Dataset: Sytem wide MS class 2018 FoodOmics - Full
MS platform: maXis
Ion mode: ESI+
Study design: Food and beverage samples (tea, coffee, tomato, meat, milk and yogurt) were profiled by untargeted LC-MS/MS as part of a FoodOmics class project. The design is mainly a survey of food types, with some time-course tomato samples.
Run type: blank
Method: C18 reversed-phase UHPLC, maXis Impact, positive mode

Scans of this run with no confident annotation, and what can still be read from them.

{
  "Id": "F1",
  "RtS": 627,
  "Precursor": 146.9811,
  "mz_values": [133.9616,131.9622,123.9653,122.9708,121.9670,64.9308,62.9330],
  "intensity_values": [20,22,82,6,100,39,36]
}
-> Likely inorganic or metal-containing ion.

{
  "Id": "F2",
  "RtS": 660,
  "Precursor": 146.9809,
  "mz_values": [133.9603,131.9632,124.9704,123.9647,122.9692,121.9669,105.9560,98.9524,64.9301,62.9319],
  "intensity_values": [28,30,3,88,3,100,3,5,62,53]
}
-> Likely inorganic or metal-containing ion.

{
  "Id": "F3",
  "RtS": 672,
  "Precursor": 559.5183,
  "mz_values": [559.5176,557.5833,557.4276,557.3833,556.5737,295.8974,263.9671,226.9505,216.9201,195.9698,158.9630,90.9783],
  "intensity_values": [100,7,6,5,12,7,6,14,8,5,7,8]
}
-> Likely inorganic or metal-containing ion.
